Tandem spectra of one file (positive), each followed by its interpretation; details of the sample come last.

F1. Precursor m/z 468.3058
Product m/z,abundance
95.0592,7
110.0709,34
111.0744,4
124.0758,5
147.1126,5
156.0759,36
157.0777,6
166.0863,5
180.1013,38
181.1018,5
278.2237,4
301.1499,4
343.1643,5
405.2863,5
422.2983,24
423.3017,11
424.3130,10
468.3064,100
Best ion formula, uncertain: C24H42N3O6+. Estimated probability 0.77. tR 314 s.
Fragment ions: 95.0592 = C5H7N2+ | 110.0709 = C5H8N3+ | 124.0758 = C7H10NO+ | 147.1126 = C6H15N2O2+ | 156.0759 = C6H10N3O2+ | 166.0863 = C9H12NO2+ | 180.1013 = C10H14NO2+ | 278.2237 = C18H30O2+• | 301.1499 = C14H23NO6+• | 422.2983 = C23H40N3O4+ (loss of CH2O2) | 468.3064 = C24H42N3O6+ precursor

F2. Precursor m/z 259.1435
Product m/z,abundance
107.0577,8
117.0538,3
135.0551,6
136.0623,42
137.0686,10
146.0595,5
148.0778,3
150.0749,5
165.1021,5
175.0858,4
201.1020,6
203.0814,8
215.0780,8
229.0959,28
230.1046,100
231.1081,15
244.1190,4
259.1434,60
Tentatively 3-butan-2-yl-6-[(4-hydroxyphenyl)methyl]-1H-pyrazin-2-one, CCC(C)c1ncc(Cc2ccc(O)cc2)[nH]c1=O (C15H18N2O2, [M+H]+). Estimated probability 0.59. tR 315 s.
Structure candidates for C15H18N2O2 [M+H]+, most likely first: 3-butan-2-yl-6-[(4-hydroxyphenyl)methyl]-1H-pyrazin-2-one, CCC(C)c1ncc(Cc2ccc(O)cc2)[nH]c1=O, p=59% | none of these, p=41%
Fragment ions: 135.0551 = C7H7N2O+ (loss of C8H12O) | 136.0623 = C7H8N2O+• | 146.0595 = C9H8NO+ (loss of C6H11NO) | 165.1021 = C9H13N2O+ (loss of C6H6O) | 175.0858 = C10H11N2O+ (loss of C5H8O) | 201.1020 = C12H13N2O+ (loss of C3H6O) | 203.0814 = C11H11N2O2+ (loss of C4H8) | 229.0959 = C13H13N2O2+ (loss of C2H6) | 230.1046 = C13H14N2O2+• | 259.1434 = C15H19N2O2+ precursor

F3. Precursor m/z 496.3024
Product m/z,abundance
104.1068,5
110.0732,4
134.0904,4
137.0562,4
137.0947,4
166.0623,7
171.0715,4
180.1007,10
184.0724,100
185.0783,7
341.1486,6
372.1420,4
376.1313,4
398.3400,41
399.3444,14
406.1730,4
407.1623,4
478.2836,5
C23H47NO8P+; most likely C23H46NO8P as [M+H]+. No structure assigned. Likely class: Glycerophospholipids. Estimated probability 0.83. tR 317 s.
Fragment ions: 104.1068 = C5H14NO+ | 166.0623 = C5H13NO3P+ | 180.1007 = C10H14NO2+ | 184.0724 = C5H15NO4P+

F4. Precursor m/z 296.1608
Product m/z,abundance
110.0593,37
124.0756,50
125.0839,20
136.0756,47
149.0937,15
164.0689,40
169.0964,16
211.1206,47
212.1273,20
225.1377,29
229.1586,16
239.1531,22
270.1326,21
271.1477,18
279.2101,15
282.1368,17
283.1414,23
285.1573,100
By mass alone: 136.0756 C8H10NO+, 124.0756 C7H10NO+. Commonly read as 136.0756 (tyrosine immonium), though other structures fit. No confident formula. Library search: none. tR 318 s.

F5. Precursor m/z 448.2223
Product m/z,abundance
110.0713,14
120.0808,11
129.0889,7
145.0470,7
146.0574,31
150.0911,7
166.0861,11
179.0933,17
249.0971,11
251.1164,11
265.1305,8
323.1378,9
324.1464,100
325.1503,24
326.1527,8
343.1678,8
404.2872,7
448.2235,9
By mass alone: 150.0911 C9H12NO+, 120.0808 C8H10N+. No confident formula. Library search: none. tR 326 s.

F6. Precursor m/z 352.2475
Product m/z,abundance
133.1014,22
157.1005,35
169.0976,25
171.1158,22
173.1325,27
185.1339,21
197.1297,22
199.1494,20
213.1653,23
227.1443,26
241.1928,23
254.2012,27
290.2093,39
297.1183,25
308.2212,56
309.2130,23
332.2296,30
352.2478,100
Composition C20H34NO4+; not identified further. tR 331 s.

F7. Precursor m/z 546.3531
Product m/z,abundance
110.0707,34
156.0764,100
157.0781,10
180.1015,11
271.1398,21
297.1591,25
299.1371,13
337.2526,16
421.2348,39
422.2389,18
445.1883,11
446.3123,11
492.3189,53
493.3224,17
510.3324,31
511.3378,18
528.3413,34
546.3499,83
Likely His-CA, CC(CCC(=O)NC(Cc1cnc[nH]1)C(=O)O)C1CCC2C3C(O)CC4CC(O)CCC4(C)C3CC(O)C12C or a close isomer (C30H47N3O6, [M+H]+). Estimated probability 0.84. tR 339 s.
Structure candidates for C30H47N3O6 [M+H]+, most likely first: His-CA, CC(CCC(=O)NC(Cc1cnc[nH]1)C(=O)O)C1CCC2C3C(O)CC4CC(O)CCC4(C)C3CC(O)C12C, p=31% | CC(CCC(=O)c1ncc(CC(N)C(=O)O)[nH]1)C1CCC2C3C(O)CC4CC(O)CCC4(C)C3CC(O)C12C, p=7% | none of these, p=62%
Fragment ions: 110.0707 = C5H8N3+ | 156.0764 = C6H10N3O2+ | 180.1015 = C10H14NO2+ | 271.1398 = C13H21NO5+• | 297.1591 = C18H21N2O2+ | 299.1371 = C17H19N2O3+ | 337.2526 = C24H33O+ | 421.2348 = C27H33O4+ (loss of C3H15N3O2) | 446.3123 = C26H42N2O4+• | 492.3189 = C30H42N3O3+ (loss of 3 H2O) | 510.3324 = C30H44N3O4+ (loss of 2 H2O) | 511.3378 = C30H45N3O4+• | 528.3413 = C30H46N3O5+ (loss of H2O) | 546.3499 = C30H48N3O6+ precursor

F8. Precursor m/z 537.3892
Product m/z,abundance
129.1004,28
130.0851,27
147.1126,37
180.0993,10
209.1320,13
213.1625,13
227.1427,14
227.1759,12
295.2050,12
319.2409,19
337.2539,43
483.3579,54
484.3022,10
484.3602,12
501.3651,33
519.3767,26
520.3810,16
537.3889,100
Tentatively Lys-CA, CC(CCC(=O)NC(CCCCN)C(=O)O)C1CCC2C3C(O)CC4CC(O)CCC4(C)C3CC(O)C12C (C30H52N2O6, [M+H]+). Estimated probability 0.53. tR 340 s.
Structure candidates for C30H52N2O6 [M+H]+, most likely first: Lys-CA, CC(CCC(=O)NC(CCCCN)C(=O)O)C1CCC2C3C(O)CC4CC(O)CCC4(C)C3CC(O)C12C, p=53% | none of these, p=47%
Fragment ions: 130.0851 = C6H12NO2+ | 147.1126 = C6H15N2O2+ | 209.1320 = C16H17+ | 213.1625 = C16H21+ | 227.1427 = C16H19O+ | 227.1759 = C12H23N2O2+ | 295.2050 = C21H27O+ | 483.3579 = C30H47N2O3+ (loss of 3 H2O) | 501.3651 = C30H49N2O4+ (loss of 2 H2O) | 519.3767 = C30H51N2O5+ (loss of H2O) | 537.3889 = C30H53N2O6+ precursor

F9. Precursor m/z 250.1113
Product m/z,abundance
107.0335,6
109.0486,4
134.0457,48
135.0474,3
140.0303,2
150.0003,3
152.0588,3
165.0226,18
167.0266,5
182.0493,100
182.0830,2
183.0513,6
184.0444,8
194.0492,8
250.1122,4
Best ion formula, uncertain: C11H16N5S+. A better scan would help confirm this. Estimated probability 0.70. tR 344 s.
Structure candidates for C11H15N5S [M+H]+, most likely first: N-(3-methylbut-2-enyl)-2-methylsulfanyl-7H-purin-6-amine, CSc1nc(NCC=C(C)C)c2[nH]cnc2n1, p=25% | 2-methylsulfanyl-N-pent-1-enyl-7H-purin-6-amine, CCCC=CNc1nc(SC)nc2nc[nH]c12, p=3% | none of these, p=72%
Fragment ions: 134.0457 = C5H4N5+ (loss of C6H12S) | 165.0226 = C6H5N4S+ (loss of C5H11N) | 182.0493 = C6H8N5S+ (loss of C5H8) | 194.0492 = C7H8N5S+ (loss of C4H8) | 250.1122 = C11H16N5S+ precursor

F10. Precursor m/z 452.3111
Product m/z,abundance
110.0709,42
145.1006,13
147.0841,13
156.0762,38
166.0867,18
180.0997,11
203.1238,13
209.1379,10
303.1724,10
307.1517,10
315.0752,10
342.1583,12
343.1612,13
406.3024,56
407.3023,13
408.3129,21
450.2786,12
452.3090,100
Best ion formula, uncertain: C24H42N3O5+. A better scan would help confirm this. tR 346 s.

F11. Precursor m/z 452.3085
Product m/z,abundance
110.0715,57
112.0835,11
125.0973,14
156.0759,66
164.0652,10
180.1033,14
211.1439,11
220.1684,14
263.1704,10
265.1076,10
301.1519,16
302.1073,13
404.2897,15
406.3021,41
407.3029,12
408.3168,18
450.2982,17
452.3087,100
Best ion formula, uncertain: C24H42N3O5+. A better scan would help confirm this. tR 351 s.

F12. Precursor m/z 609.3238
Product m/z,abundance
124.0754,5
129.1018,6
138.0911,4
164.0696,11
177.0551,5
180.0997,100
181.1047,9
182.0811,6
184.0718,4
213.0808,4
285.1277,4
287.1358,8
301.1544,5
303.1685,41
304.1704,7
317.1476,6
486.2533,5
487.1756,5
C33H45N4O7+; most likely C33H44N4O7 as [M+H]+. No structure assigned. Estimated probability 0.82. tR 352 s.
Structure candidates for C33H44N4O7 [M+H]+, most likely first: CCC1=C(C)C(Cc2[nH]c(Cc3[nH]c(CC4NC(=O)C(C)=C4CCO)c(C)c3CCC(=O)O)c(CCC(=O)O)c2C)NC1=O, p=30% | CC=C1C(=O)NC(Cc2[nH]c(Cc3[nH]c(=CC4NC(=O)C(C)C4CC)c(=CO)c3CCC(=O)O)c(CCC(=O)O)c2C)C1C, p=4% | CCC1C(=O)NC(Cc2[nH]c(Cc3[nH]c(C=C4NC(=O)C(C)C4CC)c(C)c3CCC(=O)O)c(CCC(=O)O)c2C)C1=CO, p=4% | none of these, p=62%
Fragment ions: 124.0754 = C7H10NO+ | 129.1018 = C6H13N2O+ | 138.0911 = C8H12NO+ | 164.0696 = C9H10NO2+ | 177.0551 = C10H9O3+ | 182.0811 = C9H12NO3+ | 184.0718 = C7H10N3O3+ | 285.1277 = C21H17O+ | 301.1544 = C17H21N2O3+ | 303.1685 = C17H23N2O3+ | 317.1476 = C17H21N2O4+

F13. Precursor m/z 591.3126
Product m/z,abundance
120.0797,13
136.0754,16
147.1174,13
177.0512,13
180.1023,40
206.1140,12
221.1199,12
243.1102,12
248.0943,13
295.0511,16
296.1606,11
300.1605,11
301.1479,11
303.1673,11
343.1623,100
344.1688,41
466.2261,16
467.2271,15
By mass alone: 136.0754 C8H10NO+, 120.0797 C8H10N+. Commonly read as 136.0754 (tyrosine immonium), though other structures fit. No confident formula. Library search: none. tR 354 s.

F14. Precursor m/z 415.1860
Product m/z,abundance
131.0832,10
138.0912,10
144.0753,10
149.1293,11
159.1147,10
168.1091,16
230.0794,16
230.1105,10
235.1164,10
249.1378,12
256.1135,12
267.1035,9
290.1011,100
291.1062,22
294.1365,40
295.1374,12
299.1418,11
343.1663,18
By mass alone: 138.0912 C8H12NO+. No confident formula. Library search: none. tR 360 s.

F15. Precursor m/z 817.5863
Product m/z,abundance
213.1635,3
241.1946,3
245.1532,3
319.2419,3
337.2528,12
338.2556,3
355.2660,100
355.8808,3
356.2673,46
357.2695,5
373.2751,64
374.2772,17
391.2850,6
Composition C48H81O10+; not identified further. A better scan would help confirm this. tR 362 s.

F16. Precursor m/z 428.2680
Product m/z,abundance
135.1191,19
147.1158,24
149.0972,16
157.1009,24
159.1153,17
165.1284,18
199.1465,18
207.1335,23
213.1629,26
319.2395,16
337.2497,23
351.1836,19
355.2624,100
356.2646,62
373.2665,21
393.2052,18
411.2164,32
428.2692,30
By mass alone: 157.1009 C12H13+, 147.1158 C11H15+. No confident formula. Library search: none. tR 366 s.

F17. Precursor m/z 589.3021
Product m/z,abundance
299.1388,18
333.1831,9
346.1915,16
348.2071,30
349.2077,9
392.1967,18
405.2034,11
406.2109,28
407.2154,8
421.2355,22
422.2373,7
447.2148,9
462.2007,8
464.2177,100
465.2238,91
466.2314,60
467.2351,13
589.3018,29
C33H41N4O6+; most likely C33H40N4O6 as [M+H]+. No structure assigned. Estimated probability 0.87. tR 367 s.
Structure candidates for C33H40N4O6 [M+H]+, most likely first: CC=C1C(=CC2=NC(=Cc3[nH]c(CC4NC(=O)C(CC)=C4C)c(C)c3CCC(=O)O)C(CCC(=O)O)=C2C)NC(=O)C1C (in silico), p=13% | none of these, p=87%
Fragment ions: 299.1388 = C17H19N2O3+ | 333.1831 = C23H25O2+ | 346.1915 = C22H24N3O+ | 348.2071 = C22H26N3O+ | 392.1967 = C23H26N3O3+ (loss of C10H15NO3) | 406.2109 = C24H28N3O3+ (loss of C9H13NO3) | 447.2148 = C28H31O5+ (loss of C5H10N4O) | 462.2007 = C26H28N3O5+ (loss of C7H13NO) | 464.2177 = C26H30N3O5+ (loss of C7H11NO) | 466.2314 = C26H32N3O5+ (loss of C7H9NO) | 589.3018 = C33H41N4O6+ precursor

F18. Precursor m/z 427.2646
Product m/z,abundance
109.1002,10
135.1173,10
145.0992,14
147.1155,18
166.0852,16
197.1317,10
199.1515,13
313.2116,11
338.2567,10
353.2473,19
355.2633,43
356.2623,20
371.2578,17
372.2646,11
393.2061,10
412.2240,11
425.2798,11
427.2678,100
By mass alone: 147.1155 C11H15+, 135.1173 C10H15+, 109.1002 C8H13+. No confident formula. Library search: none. tR 368 s.

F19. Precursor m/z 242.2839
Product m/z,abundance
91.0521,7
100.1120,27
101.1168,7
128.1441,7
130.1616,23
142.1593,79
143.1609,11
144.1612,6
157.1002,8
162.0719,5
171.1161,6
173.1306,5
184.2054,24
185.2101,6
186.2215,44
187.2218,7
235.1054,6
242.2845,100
Neutral losses: C4H8 to 186.2215. By mass alone: 142.1593 C9H20N+, 100.1120 C6H14N+. Formula candidates: C16H36N+, score 0.46. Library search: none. tR 369 s.

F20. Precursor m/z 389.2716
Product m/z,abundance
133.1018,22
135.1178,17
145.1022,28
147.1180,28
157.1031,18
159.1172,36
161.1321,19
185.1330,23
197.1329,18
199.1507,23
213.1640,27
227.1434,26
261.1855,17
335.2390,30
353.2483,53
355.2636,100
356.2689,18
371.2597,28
Neutral losses: H2O to 371.2597, 3 H2O to 335.2390. By mass alone: 161.1321 C12H17+, 159.1172 C12H15+. No confident formula. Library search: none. tR 370 s.

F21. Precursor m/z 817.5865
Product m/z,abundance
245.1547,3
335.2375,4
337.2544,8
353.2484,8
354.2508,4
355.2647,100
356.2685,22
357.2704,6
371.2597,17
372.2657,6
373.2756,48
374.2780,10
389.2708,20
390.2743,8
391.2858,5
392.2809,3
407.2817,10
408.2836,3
Best ion formula, uncertain: C48H81O10+. A better scan would help confirm this. tR 371 s.

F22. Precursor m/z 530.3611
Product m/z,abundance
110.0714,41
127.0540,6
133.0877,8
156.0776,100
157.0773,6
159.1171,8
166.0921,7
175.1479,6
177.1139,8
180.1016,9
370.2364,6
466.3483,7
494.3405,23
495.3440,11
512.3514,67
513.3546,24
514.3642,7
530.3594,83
Likely His-DCA, CC(CCC(=O)NC(Cc1cnc[nH]1)C(=O)O)C1CCC2C3CCC4CC(O)CCC4(C)C3CC(O)C12C or a close isomer (C30H47N3O5, [M+H]+). Likely class: Steroids and steroid derivatives. Estimated probability 0.71. tR 372 s.
Fragment ions: 110.0714 = C5H8N3+ | 127.0540 = C10H7+ | 159.1171 = C12H15+ | 175.1479 = C13H19+ | 180.1016 = C10H14NO2+ | 370.2364 = C23H32NO3+ (loss of C7H16N2O2) | 530.3594 = C30H48N3O5+ precursor

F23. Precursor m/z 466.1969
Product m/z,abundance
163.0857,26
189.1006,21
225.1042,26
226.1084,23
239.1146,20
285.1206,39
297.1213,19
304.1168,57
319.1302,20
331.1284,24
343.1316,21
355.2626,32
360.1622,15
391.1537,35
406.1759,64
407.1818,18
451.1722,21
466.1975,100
Best ion formula, uncertain: C25H28N3O6+. Estimated probability 0.67. tR 373 s.
Structure candidates for C25H27N3O6 [M+H]+, most likely first: Uroerythrin, C=CC1=C(C)C(=O)N=C1C=c1[nH]c(=Cc2[nH]c(O)c(C)c2CCC(=O)O)c(CCC(=O)O)c1C, p=23% | C=CC1=C(C)C(=Cc2[nH]c(C=C3NC(=O)C(C)=C3CCC(=O)O)c(CCC(=O)O)c2C)NC1=O, p=9% | C=CC1=C(C)C(=O)NC1=Cc1[nH]c(C=C2NC(=O)C(C)=C2CCC(=O)O)c(CCC(=O)O)c1C, p=7% | none of these, p=61%
Fragment ions: 163.0857 = C9H11N2O+ | 226.1084 = C14H14N2O+• | 239.1146 = C12H17NO4+• | 285.1206 = C13H19NO6+• | 297.1213 = C17H17N2O3+ (loss of C8H11NO3) | 304.1168 = C16H18NO5+ (loss of C9H10N2O) | 331.1284 = C17H19N2O5+ (loss of C8H9NO) | 343.1316 = C23H19O3+ (loss of C2H9N3O3) | 391.1537 = C24H23O5+ (loss of CH5N3O) | 406.1759 = C23H24N3O4+ (loss of C2H4O2) | 451.1722 = C24H25N3O6+• | 466.1975 = C25H28N3O6+ precursor

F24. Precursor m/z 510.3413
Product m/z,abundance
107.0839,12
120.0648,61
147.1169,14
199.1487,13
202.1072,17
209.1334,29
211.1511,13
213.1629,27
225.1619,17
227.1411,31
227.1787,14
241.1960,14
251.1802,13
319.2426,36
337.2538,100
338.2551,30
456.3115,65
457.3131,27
Composition C28H48NO7+; not identified further. A better scan would help confirm this. tR 381 s.

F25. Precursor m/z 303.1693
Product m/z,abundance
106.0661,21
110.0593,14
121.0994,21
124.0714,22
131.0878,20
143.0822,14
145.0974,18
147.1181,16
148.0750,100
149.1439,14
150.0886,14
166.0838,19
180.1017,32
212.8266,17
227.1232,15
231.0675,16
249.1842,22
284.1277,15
Tentatively trichostatin A, CC(C=CC(=O)NO)=CC(C)C(=O)c1ccc(N(C)C)cc1 or a related isomer (C17H22N2O3, [M+H]+). tR 382 s.

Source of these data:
The study covers: Homo sapiens, Rattus norvegicus
MS platform: maXis
Preparation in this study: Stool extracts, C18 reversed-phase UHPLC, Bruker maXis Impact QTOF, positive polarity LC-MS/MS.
Material: stool
Method: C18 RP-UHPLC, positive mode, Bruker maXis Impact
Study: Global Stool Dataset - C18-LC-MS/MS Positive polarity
